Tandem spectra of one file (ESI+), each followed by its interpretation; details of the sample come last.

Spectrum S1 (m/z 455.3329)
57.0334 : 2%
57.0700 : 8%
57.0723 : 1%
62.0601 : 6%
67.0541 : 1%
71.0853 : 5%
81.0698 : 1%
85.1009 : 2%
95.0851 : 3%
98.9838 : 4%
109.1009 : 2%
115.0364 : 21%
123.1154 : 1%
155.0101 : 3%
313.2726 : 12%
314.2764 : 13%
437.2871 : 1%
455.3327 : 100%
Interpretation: Likely formula C24H48O6 ([M+Na]+, ion C24H48NaO6+). Confidence 0.84. RT 501 s.
Fragment ions: 57.0334 = C3H5O+; 57.0700 = C4H9+; 67.0541 = C5H7+; 71.0853 = C5H11+; 81.0698 = C6H9+; 85.1009 = C6H13+; 95.0851 = C7H11+; 109.1009 = C8H13+; 115.0364 = C3H8NaO3+; 313.2726 = C19H37O3+; 455.3327 = C24H48NaO6+ precursor
Chance of each structure for C24H48O6 [M+Na]+: 3-(2,3-Dihydroxypropoxy)-2-hydroxypropyl stearate, CCCCCCCCCCCCCCCCCC(=O)OCC(O)COCC(O)CO: 0.06; CCCCCCCCCCCCCCCCCC(=O)OC(CO)COCC(O)CO: 0.05; CC(C)CCCCCCCCCCCCCCC(=O)OCC(O)COCC(O)CO: 0.04; [2-(2,3-dihydroxypropoxy)-3-hydroxypropyl] octadecanoate, CCCCCCCCCCCCCCCCCC(=O)OCC(CO)OCC(O)CO: 0.04; something else: 0.81

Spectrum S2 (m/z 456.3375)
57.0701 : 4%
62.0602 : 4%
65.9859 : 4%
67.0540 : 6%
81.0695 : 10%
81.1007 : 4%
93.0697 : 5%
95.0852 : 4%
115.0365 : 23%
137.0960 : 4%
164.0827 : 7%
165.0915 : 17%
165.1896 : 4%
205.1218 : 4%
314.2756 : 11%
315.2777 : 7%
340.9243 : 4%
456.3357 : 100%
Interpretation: Ion formula probably C24H48NaO6+. What was isolated is the M+1 isotope of that ion. Confidence 0.54. RT 503 s.

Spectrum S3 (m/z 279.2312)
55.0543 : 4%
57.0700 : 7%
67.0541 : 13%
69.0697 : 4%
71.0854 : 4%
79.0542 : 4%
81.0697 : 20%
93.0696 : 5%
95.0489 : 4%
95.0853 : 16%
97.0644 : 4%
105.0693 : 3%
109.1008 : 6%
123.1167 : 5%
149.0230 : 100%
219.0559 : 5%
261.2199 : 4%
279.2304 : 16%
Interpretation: Ion formula C18H31O2+; adduct and structure open. Some main peaks are unassigned, so the spectrum may be mixed. RT 503 s.

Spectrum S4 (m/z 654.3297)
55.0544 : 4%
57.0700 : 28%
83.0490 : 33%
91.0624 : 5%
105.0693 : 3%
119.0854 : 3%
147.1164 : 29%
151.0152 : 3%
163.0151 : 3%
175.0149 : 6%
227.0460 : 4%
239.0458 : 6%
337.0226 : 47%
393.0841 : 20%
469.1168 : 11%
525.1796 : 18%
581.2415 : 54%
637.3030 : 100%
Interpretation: Tentatively CC(C)(C)c1ccc(OP2(=O)OCC3(CO2)COP(=O)(Oc2ccc(C(C)(C)C)cc2C(C)(C)C)OC3)c(C(C)(C)C)c1 (C33H50O8P2, [M+NH4]+). Confidence 0.51. RT 504 s.
Fragment ions: 55.0544 = C4H7+; 57.0700 = C4H9+; 83.0490 = C5H7O+; 147.1164 = C11H15+; 175.0149 = C6H8O4P+; 227.0460 = C10H12O4P+; 239.0458 = C11H12O4P+; 337.0226 = C11H15O8P2+; 393.0841 = C15H23O8P2+; 469.1168 = C21H27O8P2+; 525.1796 = C25H35O8P2+; 581.2415 = C29H43O8P2+; 637.3030 = C33H51O8P2+
Chance of each structure for C33H50O8P2 [M+NH4]+: CC(C)(C)c1ccc(OP2(=O)OCC3(CO2)COP(=O)(Oc2ccc(C(C)(C)C)cc2C(C)(C)C)OC3)c(C(C)(C)C)c1: 0.51; something else: 0.49

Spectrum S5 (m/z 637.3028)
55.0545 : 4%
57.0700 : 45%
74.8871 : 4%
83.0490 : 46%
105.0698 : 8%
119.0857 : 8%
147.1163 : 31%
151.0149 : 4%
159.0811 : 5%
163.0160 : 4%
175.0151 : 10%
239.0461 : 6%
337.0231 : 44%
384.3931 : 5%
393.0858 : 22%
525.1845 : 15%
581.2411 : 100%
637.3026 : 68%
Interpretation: Ion formula probably C33H51O8P2+. Confidence 0.66. RT 505 s.
Fragment ions: 57.0700 = C4H9+; 83.0490 = C5H7O+; 105.0698 = C8H9+; 119.0857 = C9H11+; 147.1163 = C11H15+; 151.0149 = C4H8O4P+; 159.0811 = C11H11O+; 175.0151 = C6H8O4P+; 239.0461 = C11H12O4P+; 337.0231 = C11H15O8P2+; 393.0858 = C15H23O8P2+; 581.2411 = C29H43O8P2+; 637.3026 = C33H51O8P2+ precursor

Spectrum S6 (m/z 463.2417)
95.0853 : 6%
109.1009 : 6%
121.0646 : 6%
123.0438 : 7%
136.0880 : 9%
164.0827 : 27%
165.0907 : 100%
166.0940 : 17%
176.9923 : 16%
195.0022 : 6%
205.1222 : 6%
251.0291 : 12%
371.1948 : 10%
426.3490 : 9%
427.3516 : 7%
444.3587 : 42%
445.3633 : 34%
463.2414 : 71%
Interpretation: Probably LPG O-14:1, C20H41O8P, as [M+Na]+. Confidence 0.79. RT 507 s.
Fragment ions: 95.0853 = C7H11+; 109.1009 = C8H13+; 121.0646 = C8H9O+; 123.0438 = C7H7O2+; 164.0827 = C10H12O2+•; 165.0907 = C10H13O2+; 176.9923 = C3H7NaO5P+; 195.0022 = C3H9NaO6P+; 205.1222 = C13H17O2+; 251.0291 = C6H13NaO7P+; 371.1948 = C17H33NaO5P+; 463.2414 = C20H41NaO8P+ precursor

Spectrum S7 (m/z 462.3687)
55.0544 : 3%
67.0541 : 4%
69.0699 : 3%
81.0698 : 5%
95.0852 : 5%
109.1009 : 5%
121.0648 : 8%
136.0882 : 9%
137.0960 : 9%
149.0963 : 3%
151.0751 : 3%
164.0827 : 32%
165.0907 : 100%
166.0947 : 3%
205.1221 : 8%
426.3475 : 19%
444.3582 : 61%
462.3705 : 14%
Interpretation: Losses from the precursor: H2O to 444.3582, 2 H2O to 426.3475. Candidate ion formulas, none certain: C25H53NO4P+ (score 0.65, explains 95%); C27H48N3O3+ (score 0.32, explains 95%). Top candidate: [M+H]+ of C25H52NO4P. Assuming C25H53NO4P+: assigned ions: 444.3582 C25H51NO3P+, 137.0960 C9H13O+, 121.0648 C8H9O+, 109.1009 C8H13+, 95.0852 C7H11+, 81.0698 C6H9+. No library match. RT 507 s.

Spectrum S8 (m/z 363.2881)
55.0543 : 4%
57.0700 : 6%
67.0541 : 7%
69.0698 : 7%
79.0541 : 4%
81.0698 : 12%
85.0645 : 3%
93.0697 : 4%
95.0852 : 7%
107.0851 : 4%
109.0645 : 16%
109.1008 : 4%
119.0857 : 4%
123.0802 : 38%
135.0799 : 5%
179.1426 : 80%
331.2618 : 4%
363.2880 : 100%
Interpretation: Tentatively methyl 11-(3,4-dimethyl-5-pentylfuran-2-yl)undec-10-enoate, CCCCCc1oc(C=CCCCCCCCCC(=O)OC)c(C)c1C or a related isomer (C23H38O3, [M+H]+). Likely class: Fatty Acyls. Confidence 0.57. RT 509 s.
Fragment ions: 55.0543 = C4H7+; 57.0700 = C4H9+; 67.0541 = C5H7+; 69.0698 = C5H9+; 79.0541 = C6H7+; 81.0698 = C6H9+; 85.0645 = C5H9O+; 93.0697 = C7H9+; 95.0852 = C7H11+; 107.0851 = C8H11+; 109.0645 = C7H9O+; 109.1008 = C8H13+; 119.0857 = C9H11+; 123.0802 = C8H11O+; 135.0799 = C9H11O+; 179.1426 = C12H19O+; 331.2618 = C22H35O2+; 363.2880 = C23H39O3+ precursor
Chance of each structure for C23H38O3 [M+H]+: methyl 11-(3,4-dimethyl-5-pentylfuran-2-yl)undec-10-enoate, CCCCCc1oc(C=CCCCCCCCCC(=O)OC)c(C)c1C: 0.57; something else: 0.43

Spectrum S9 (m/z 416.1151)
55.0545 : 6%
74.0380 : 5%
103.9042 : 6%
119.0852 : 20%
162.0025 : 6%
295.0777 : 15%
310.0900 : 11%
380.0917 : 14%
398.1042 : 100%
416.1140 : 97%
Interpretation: Tentatively CC(=O)NC1C(O)CC(O)(C(=O)O)OC1C(OC(C)=O)C(O)COC(C)=O or a related isomer (C15H23NO11, [M+Na]+). This ion alone may not settle the call. Confidence 0.50. RT 509 s.
Fragment ions: 55.0545 = C4H7+; 119.0852 = C9H11+; 162.0025 = C4H4NO6+; 295.0777 = C12H16NaO7+; 310.0900 = C12H17NNaO7+; 398.1042 = C15H21NNaO10+; 416.1140 = C15H23NNaO11+ precursor

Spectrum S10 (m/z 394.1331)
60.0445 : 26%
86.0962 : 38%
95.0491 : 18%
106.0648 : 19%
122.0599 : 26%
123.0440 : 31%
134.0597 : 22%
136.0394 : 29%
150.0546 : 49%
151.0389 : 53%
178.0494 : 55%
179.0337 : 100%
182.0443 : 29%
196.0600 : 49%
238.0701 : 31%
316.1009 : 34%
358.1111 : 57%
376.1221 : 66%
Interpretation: Tentatively CC(=O)NC1C(O)CC(O)(C(=O)O)OC1C(OC(C)=O)C(O)COC(C)=O or a related isomer (C15H23NO11, [M+H]+). Confidence 0.51. RT 510 s.
Fragment ions: 60.0445 = C2H6NO+; 86.0962 = C5H12N+; 95.0491 = C6H7O+; 106.0648 = C7H8N+; 122.0599 = C7H8NO+; 123.0440 = C7H7O2+; 134.0597 = C8H8NO+; 136.0394 = C7H6NO2+; 150.0546 = C8H8NO2+; 151.0389 = C8H7O3+; 178.0494 = C9H8NO3+; 179.0337 = C9H7O4+; 182.0443 = C8H8NO4+; 196.0600 = C9H10NO4+; 376.1221 = C15H22NO10+
Chance of each structure for C15H23NO11 [M+H]+: CC(=O)NC1C(O)CC(O)(C(=O)O)OC1C(OC(C)=O)C(O)COC(C)=O: 0.20; CC(=O)NC1C(O)CC(O)(C(=O)O)OC1C(O)C(COC(C)=O)OC(C)=O: 0.14; CC(=O)NC(C(O)CC(=O)C(=O)O)C(O)C(OC(C)=O)C(O)COC(C)=O: 0.06; CC(=O)NC(C(O)CC(=O)C(=O)O)C(O)C(O)C(COC(C)=O)OC(C)=O: 0.04; something else: 0.56

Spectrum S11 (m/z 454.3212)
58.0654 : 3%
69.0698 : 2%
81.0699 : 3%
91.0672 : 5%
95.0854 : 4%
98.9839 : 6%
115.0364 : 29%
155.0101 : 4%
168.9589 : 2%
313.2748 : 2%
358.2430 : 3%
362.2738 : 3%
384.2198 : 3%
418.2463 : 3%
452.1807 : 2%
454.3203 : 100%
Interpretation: Small ions: 95.0854 C7H11+, 81.0699 C6H9+, 69.0698 C5H9+, 58.0654 C3H8N+. Formula: undetermined. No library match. RT 511 s.

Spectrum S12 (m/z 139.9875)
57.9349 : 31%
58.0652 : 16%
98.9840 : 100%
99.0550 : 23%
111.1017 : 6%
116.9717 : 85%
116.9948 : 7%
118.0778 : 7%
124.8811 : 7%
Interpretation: Reads as inorganic or metal-containing ion. This scan alone may not settle the call. Confidence 0.78. RT 513 s.

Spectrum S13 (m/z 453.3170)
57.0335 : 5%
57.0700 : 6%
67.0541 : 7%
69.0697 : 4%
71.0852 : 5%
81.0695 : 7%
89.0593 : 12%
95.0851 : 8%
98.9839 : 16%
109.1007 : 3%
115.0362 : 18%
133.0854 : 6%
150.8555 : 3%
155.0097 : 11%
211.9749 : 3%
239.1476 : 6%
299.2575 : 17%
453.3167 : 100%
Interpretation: Ion formula probably C24H46NaO6+. This scan alone may not settle the call. Confidence 0.66. RT 516 s.
Fragment ions: 57.0335 = C3H5O+; 57.0700 = C4H9+; 67.0541 = C5H7+; 69.0697 = C5H9+; 71.0852 = C5H11+; 81.0695 = C6H9+; 95.0851 = C7H11+; 109.1007 = C8H13+; 115.0362 = C3H8NaO3+; 239.1476 = C10H23O6+; 299.2575 = C18H35O3+; 453.3167 = C24H46NaO6+ precursor
Chance of each structure for C24H46O6 [M+Na]+: Sorbitan stearate, CCCCCCCCCCCCCCCCCC(=O)OCC(O)C1OCC(O)C1O: 0.34; something else: 0.66

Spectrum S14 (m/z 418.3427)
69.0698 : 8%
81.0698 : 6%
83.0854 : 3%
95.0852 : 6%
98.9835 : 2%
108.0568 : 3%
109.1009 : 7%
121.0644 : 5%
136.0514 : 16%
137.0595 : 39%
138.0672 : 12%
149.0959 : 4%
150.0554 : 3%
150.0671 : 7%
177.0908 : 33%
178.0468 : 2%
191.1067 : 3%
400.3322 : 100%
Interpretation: Losses from the precursor: H2O to 400.3322. Candidate ion formulas, none certain: C25H44N3O2+ (score 0.65, explains 92%). Top candidate: [M+H]+ of C25H43N3O2. Assuming C25H44N3O2+: fragment formulas: 400.3322 C25H42N3O+, 177.0908 C11H13O2+, 149.0959 C10H13O+, 137.0595 C8H9O2+, 121.0644 C8H9O+, 109.1009 C8H13+, 95.0852 C7H11+, 81.0698 C6H9+, 69.0698 C5H9+. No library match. RT 520 s.

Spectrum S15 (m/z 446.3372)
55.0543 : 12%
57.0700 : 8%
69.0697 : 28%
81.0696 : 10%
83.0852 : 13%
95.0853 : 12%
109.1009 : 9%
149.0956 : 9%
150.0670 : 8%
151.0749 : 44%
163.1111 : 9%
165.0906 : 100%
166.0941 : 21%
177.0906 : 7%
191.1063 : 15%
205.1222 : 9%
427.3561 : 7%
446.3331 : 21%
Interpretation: Small ions: 163.1111 C11H15O+, 149.0956 C10H13O+, 109.1009 C8H13+, 95.0853 C7H11+, 83.0852 C6H11+, 81.0696 C6H9+, 69.0697 C5H9+, 57.0700 C4H9+, 55.0543 C4H7+. Candidate ion formulas, none certain: C26H44N3O3+ (score 0.26, explains 90%). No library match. RT 520 s.

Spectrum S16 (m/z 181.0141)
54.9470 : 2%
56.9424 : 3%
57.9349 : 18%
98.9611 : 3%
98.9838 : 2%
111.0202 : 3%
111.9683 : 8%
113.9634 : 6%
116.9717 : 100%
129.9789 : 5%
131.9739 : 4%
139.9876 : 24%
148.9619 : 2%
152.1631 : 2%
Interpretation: Reads as inorganic or metal-containing ion. Confidence 0.80. RT 522 s.

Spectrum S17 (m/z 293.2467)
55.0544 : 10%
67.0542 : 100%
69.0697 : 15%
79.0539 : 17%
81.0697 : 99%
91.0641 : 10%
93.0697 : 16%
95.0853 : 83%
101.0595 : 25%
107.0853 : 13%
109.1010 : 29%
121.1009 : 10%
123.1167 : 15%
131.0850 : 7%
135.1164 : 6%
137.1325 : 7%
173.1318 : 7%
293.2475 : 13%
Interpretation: Tentatively the lipid FA 18:3 methyl ester (C19H32O2, [M+H]+). Confidence 0.57. RT 523 s.
Fragment ions: 55.0544 = C4H7+; 67.0542 = C5H7+; 69.0697 = C5H9+; 79.0539 = C6H7+; 81.0697 = C6H9+; 93.0697 = C7H9+; 95.0853 = C7H11+; 101.0595 = C5H9O2+; 107.0853 = C8H11+; 109.1010 = C8H13+; 121.1009 = C9H13+; 123.1167 = C9H15+; 131.0850 = C10H11+; 135.1164 = C10H15+; 137.1325 = C10H17+; 293.2475 = C19H33O2+ precursor

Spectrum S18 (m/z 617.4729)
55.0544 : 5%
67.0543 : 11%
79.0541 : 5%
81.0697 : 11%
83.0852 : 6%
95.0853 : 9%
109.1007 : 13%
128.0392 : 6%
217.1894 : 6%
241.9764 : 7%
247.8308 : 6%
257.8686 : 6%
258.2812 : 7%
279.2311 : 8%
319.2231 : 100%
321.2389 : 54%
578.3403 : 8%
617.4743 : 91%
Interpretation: Ion formula probably C36H66NaO6+. Confidence 0.61. RT 527 s.
Fragment ions: 55.0544 = C4H7+; 67.0543 = C5H7+; 79.0541 = C6H7+; 81.0697 = C6H9+; 83.0852 = C6H11+; 95.0853 = C7H11+; 109.1007 = C8H13+; 279.2311 = C18H31O2+; 319.2231 = C18H32NaO3+; 321.2389 = C18H34NaO3+; 617.4743 = C36H66NaO6+ precursor

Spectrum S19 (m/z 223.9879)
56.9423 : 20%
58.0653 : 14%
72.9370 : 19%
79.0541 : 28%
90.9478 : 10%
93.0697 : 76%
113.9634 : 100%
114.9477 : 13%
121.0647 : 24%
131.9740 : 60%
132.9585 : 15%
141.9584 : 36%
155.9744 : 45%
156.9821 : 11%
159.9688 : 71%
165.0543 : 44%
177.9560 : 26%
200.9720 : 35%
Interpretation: Reads as inorganic or metal-containing ion. Confidence 0.80. RT 529 s.

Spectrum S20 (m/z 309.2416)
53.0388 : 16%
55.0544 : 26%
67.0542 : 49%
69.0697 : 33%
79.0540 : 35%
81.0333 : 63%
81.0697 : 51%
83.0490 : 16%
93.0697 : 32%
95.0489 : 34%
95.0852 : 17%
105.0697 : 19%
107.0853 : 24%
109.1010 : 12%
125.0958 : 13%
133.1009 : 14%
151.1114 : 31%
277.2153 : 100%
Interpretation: Tentatively the lipid FA 18:3;O methyl ester (C19H32O3, [M+H]+). Confidence 0.63. RT 530 s.
Fragment ions: 53.0388 = C4H5+; 55.0544 = C4H7+; 67.0542 = C5H7+; 69.0697 = C5H9+; 79.0540 = C6H7+; 81.0333 = C5H5O+; 81.0697 = C6H9+; 83.0490 = C5H7O+; 93.0697 = C7H9+; 95.0489 = C6H7O+; 95.0852 = C7H11+; 105.0697 = C8H9+; 107.0853 = C8H11+; 109.1010 = C8H13+; 125.0958 = C8H13O+; 133.1009 = C10H13+; 151.1114 = C10H15O+; 277.2153 = C18H29O2+

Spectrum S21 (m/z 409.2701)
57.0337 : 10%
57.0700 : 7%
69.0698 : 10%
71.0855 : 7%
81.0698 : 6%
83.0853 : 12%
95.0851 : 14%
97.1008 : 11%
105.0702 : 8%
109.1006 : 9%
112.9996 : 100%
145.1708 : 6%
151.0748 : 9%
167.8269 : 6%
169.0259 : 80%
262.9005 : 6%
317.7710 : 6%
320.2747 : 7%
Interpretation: Likely formula C20H41O6P ([M+H]+, ion C20H42O6P+). Confidence 0.88. RT 531 s.
Fragment ions: 57.0337 = C3H5O+; 57.0700 = C4H9+; 69.0698 = C5H9+; 71.0855 = C5H11+; 81.0698 = C6H9+; 83.0853 = C6H11+; 95.0851 = C7H11+; 97.1008 = C7H13+; 105.0702 = C8H9+; 109.1006 = C8H13+; 112.9996 = CH6O4P+; 151.0748 = C9H11O2+; 169.0259 = C4H10O5P+
Chance of each structure for C20H41O6P [M+H]+: CCCCCCCCCCCCCCCC1OCC(COP(=O)(O)OC)O1 (in silico): 0.19; something else: 0.81

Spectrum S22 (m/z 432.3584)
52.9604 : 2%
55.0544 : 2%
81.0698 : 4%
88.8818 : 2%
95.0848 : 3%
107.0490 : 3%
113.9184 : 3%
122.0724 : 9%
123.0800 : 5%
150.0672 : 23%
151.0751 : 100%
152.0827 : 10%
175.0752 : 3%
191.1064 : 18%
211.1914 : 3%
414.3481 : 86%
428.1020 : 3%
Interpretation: Losses from the precursor: H2O to 414.3481. Candidate ion formulas, none certain: C26H46N3O2+ (score 0.65, explains 85%). Top candidate: [M+H]+ of C26H45N3O2. Assuming C26H46N3O2+: main product ions: 414.3481 C26H44N3O+, 191.1064 C12H15O2+, 151.0751 C9H11O2+, 123.0800 C8H11O+. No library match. RT 535 s.

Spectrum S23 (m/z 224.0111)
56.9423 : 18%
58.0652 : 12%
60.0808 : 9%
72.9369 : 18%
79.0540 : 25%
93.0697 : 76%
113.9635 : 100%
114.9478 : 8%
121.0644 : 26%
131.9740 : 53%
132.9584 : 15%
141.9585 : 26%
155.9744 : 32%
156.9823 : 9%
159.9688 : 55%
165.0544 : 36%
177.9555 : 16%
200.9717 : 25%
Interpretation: Reads as inorganic or metal-containing ion. This scan alone may not settle the call. Confidence 0.78. RT 535 s.

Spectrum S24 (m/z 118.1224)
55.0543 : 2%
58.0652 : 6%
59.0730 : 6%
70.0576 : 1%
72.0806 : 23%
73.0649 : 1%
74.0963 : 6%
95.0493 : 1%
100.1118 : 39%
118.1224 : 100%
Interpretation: Likely N,N-Diethylethanolamine, CCN(CC)CCO (C6H15NO, [M+H]+). Likely class: Organonitrogen compounds. Confidence 0.89. RT 536 s.
Fragment ions: 55.0543 = C4H7+; 58.0652 = C3H8N+; 72.0806 = C4H10N+; 74.0963 = C4H12N+; 100.1118 = C6H14N+; 118.1224 = C6H16NO+ precursor
Chance of each structure for C6H15NO [M+H]+: N,N-Diethylethanolamine, CCN(CC)CCO: 0.89; something else: 0.11

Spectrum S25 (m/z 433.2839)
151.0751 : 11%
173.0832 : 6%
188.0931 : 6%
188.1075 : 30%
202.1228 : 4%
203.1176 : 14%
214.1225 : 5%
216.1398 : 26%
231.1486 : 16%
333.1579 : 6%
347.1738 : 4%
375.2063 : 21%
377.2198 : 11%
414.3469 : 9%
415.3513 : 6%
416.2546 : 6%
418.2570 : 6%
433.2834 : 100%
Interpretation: Likely CCOc1ccc2c(c1)C(C)=CC(C)(C)N2c1cc(OCC)cc2c1NC(C)(C)C=C2C (C28H36N2O2, [M+H]+). Likely class: Quinolines and derivatives. Confidence 0.79. RT 538 s.
Fragment ions: 151.0751 = C9H11O2+; 173.0832 = C11H11NO+•; 188.0931 = C11H12N2O+•; 188.1075 = C12H14NO+; 202.1228 = C13H16NO+; 203.1176 = C12H15N2O+; 214.1225 = C14H16NO+; 231.1486 = C14H19N2O+; 333.1579 = C21H21N2O2+; 347.1738 = C22H23N2O2+; 375.2063 = C24H27N2O2+; 433.2834 = C28H37N2O2+ precursor
Chance of each structure for C28H36N2O2 [M+H]+: CCOc1ccc2c(c1)C(C)=CC(C)(C)N2c1cc(OCC)cc2c1NC(C)(C)C=C2C: 0.79; something else: 0.21

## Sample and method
Source: Mus musculus
Instrument: Q Exactive
Study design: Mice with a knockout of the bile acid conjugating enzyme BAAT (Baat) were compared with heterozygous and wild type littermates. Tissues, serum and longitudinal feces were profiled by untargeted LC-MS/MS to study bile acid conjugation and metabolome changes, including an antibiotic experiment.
Extract: 70% methanol
Material: feces
Genotype: wild type
Title: BAAT knockout mouse metabolome
Keywords: Mouse, bile acid, BAAT
